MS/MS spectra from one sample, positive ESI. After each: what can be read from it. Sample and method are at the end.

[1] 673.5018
strong (>30%): 673.5023 [precursor]
medium (5-30%): 319.2255 293.2076 [C16H30NaO3+] 671.4852
weak (<5%): 473.3217 [C27H46NaO5+] 419.2797 [C25H39O5+] 585.4475 [C35H62NaO5+ (C4H8O2 lost)] 557.4171 [C33H58NaO5+] 321.2395 [C18H34NaO3+] 355.2866 381.2980 586.4529 320.2261 474.3282 558.4226 529.3875 [C31H54NaO5+] 382.3086 263.1573
Tentative composition C39H70NaO7+. tR 671 s.

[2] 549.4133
strong (>30%): 549.4113 [precursor]
medium (5-30%): 411.3476 [C25H47O4+] 327.2517 433.3280 [C25H46NaO4+] 299.2224 [C17H31O4+] 383.3146 412.3525 355.2836 321.2043 [C17H30NaO4+]
weak (<5%): 155.1434 [C10H19O+] 99.0807 [C6H11O+] 183.1761 328.2555 127.1125 [C8H15O+] 384.3202 300.2271 349.2358 [C19H34NaO4+] 405.3040
Tentative composition C31H58NaO6+. tR 672 s.

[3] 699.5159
strong (>30%): 699.5182 [precursor]
medium (5-30%): 293.2095 [C16H30NaO3+] 611.4638 319.2240 [C18H32NaO3+] 697.5018 419.2748 [C23H40NaO5+]
weak (<5%): 407.3180 613.4821 184.0769 383.3177 381.3053 473.3178 397.2979 583.4136 443.2769 [C25H40NaO5+] 273.1843 [C18H25O2+] 633.5030
Tentative composition C41H72NaO7+. tR 674 s.

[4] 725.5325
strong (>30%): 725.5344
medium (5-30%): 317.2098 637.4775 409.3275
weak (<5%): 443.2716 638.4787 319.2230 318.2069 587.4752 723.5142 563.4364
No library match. Ranked ion formulas (unconfirmed): C40H73N2O9+, score 0.12. tR 691 s.

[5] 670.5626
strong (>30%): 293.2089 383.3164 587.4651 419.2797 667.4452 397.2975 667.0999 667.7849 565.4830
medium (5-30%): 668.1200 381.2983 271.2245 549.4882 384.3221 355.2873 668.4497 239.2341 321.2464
Tentative composition C39H76NO7+. tR 699 s.

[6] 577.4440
strong (>30%): 577.4443 [precursor]
medium (5-30%): 439.3786 [C27H51O4+] 327.2527 [C19H35O4+] 383.3170 [C23H43O4+] 349.2372 299.2220 [C17H31O4+] 461.3603 [C27H50NaO4+]
weak (<5%): 411.3490 [C25H47O4+] 328.2549 99.0801 [C6H11O+] 440.3814 355.2830 384.3202 321.2049 [C17H30NaO4+] 155.1432 [C10H19O+] 405.3034 412.3491 575.4135
Tentative composition C33H62NaO6+. tR 704 s.

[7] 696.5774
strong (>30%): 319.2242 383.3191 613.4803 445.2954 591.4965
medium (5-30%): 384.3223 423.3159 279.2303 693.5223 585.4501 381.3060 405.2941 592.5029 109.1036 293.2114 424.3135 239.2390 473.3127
Tentative composition C41H78NO7+. This ion alone may not settle the call. tR 706 s.

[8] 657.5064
strong (>30%): 657.5065 [precursor]
medium (5-30%): 547.4749 [C35H63O4+] 569.4580 [C37H61O4+ (C2H9NaO2 lost)] 355.2910 429.2992 [C25H42NaO4+]
weak (<5%): 353.2631 592.4995 407.3122 [C23H44NaO4+] 375.2571 548.4778 409.3302
Tentative composition C39H70NaO6+. tR 754 s.

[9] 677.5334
strong (>30%): 677.5321 [precursor]
medium (5-30%): 523.4728 [C33H63O4+] 675.5093 545.4540 [C33H62NaO4+] 449.3256 [C25H46NaO5+] 524.4764 155.0675 [C6H12NaO3+] 421.2946 [C23H42NaO5+] 546.4567 327.2618
Tentative composition C39H74NaO7+. tR 761 s.

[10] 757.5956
strong (>30%): 757.5962 [precursor]
medium (5-30%): 319.2247 [C18H32NaO3+] 529.3870 [C31H54NaO5+]
weak (<5%): 585.4523 439.3819 613.4835 501.3538 [C29H50NaO5+] 320.2239 755.5848 755.4544 557.4149 [C33H58NaO5+] 321.2384 [C18H34NaO3+] 530.3929 586.4657 437.3624 261.1470 [C14H22NaO3+] 322.2432
Tentative composition C45H82NaO7+. tR 779 s.

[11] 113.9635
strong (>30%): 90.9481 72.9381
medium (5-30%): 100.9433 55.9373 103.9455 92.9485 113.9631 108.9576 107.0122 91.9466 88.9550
Reads as inorganic or metal-containing ion. tR 796 s.

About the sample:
Source given for the study: food fermentation metagenome
Acquired on: maXis
Study design: Global FoodOmics study of food samples including chocolate, tea, egg, dairy and others from a plate of fermented or ethanol-extracted foods. Runs are different food items analysed by LC-MS/MS, plus solvent blanks and standards. The design is a survey of food types rather than a treatment comparison.
Extract: ethanol
Method: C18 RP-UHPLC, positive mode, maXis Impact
Data set: GFOP - Food - Plate6 chocolate tea egg
